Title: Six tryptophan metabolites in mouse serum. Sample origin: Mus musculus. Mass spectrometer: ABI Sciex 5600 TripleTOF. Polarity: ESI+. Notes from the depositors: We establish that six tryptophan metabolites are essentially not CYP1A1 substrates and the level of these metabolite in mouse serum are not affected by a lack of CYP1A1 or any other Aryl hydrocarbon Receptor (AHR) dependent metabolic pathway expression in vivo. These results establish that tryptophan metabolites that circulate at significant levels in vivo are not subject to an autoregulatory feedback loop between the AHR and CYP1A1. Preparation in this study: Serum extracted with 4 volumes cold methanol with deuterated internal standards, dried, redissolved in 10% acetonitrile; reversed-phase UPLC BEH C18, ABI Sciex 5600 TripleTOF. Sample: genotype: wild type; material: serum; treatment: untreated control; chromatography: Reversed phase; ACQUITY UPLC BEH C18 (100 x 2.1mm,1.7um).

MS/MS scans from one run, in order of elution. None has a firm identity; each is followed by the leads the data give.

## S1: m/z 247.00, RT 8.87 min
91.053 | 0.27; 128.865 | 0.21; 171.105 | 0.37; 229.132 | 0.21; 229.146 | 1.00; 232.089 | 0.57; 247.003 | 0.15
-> Likely inorganic or metal-containing ion. A better scan would help confirm this.

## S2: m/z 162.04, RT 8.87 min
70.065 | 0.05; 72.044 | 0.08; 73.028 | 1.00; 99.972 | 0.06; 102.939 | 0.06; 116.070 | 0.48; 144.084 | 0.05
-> No annotation.

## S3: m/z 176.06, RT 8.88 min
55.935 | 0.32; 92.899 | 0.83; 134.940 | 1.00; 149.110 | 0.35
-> Likely inorganic or metal-containing ion. A better scan would help confirm this.

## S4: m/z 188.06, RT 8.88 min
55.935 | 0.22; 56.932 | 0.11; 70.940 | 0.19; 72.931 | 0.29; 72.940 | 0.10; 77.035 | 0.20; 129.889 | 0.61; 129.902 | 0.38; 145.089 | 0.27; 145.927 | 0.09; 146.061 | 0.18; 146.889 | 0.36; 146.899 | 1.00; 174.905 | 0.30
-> Likely inorganic or metal-containing ion. A better scan would help confirm this.

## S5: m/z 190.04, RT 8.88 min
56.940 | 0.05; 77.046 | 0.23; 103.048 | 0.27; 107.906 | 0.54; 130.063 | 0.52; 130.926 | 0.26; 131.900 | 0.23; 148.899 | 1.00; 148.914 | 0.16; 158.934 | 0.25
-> Likely inorganic or metal-containing ion. A better scan would help confirm this.

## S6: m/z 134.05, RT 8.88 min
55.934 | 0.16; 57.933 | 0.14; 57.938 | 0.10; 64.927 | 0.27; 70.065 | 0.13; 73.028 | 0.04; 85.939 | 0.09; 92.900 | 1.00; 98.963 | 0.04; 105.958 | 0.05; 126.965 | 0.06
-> Likely inorganic or metal-containing ion.

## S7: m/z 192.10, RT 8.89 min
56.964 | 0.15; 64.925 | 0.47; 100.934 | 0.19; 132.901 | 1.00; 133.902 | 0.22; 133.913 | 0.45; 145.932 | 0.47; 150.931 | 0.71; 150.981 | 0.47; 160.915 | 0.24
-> Likely inorganic or metal-containing ion. A better scan would help confirm this.

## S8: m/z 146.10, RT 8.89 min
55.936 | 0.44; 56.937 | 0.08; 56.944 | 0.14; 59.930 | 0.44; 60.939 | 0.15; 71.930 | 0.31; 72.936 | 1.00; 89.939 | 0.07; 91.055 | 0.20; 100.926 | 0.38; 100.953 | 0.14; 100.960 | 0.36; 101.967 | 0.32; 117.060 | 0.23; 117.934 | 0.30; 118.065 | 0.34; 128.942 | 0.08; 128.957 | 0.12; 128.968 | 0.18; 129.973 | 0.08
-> Likely inorganic or metal-containing ion.

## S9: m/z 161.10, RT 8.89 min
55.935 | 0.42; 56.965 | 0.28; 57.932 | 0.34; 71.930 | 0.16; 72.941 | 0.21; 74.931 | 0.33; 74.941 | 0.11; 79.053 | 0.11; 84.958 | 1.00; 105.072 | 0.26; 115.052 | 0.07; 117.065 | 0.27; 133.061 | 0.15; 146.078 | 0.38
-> Likely inorganic or metal-containing ion. A better scan would help confirm this.

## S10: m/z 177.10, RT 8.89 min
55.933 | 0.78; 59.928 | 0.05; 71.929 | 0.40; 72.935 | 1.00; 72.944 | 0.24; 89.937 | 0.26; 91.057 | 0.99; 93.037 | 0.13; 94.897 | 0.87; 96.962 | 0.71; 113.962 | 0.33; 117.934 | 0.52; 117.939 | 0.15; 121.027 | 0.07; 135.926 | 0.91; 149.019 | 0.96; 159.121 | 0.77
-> Likely inorganic or metal-containing ion. A better scan would help confirm this.

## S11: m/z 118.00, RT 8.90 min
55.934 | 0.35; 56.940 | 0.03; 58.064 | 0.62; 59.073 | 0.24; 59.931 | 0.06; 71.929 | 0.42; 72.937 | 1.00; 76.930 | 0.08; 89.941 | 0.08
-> Likely inorganic or metal-containing ion.

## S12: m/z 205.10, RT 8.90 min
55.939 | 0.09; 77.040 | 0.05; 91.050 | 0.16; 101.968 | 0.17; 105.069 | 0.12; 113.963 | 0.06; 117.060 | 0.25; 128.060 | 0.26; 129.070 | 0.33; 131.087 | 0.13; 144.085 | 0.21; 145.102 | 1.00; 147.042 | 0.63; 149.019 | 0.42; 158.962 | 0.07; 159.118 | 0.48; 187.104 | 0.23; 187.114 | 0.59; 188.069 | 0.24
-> No confident match or formula.

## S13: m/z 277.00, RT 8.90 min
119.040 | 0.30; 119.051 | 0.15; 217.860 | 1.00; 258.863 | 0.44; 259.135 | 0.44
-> Likely inorganic or metal-containing ion. A better scan would help confirm this.

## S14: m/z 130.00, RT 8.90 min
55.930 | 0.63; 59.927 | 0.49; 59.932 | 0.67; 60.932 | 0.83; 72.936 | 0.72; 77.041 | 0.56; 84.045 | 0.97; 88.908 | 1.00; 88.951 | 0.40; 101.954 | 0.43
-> Likely inorganic or metal-containing ion. A better scan would help confirm this.

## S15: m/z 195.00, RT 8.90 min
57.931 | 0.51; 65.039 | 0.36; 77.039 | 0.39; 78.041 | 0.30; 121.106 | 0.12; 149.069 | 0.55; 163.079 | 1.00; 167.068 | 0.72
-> No confident match or formula.

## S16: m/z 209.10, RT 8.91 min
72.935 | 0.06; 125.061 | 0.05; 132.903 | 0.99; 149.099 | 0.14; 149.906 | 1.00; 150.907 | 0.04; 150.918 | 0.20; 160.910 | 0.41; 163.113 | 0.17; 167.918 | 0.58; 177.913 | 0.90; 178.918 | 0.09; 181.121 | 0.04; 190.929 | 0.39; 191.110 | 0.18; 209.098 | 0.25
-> Likely inorganic or metal-containing ion.
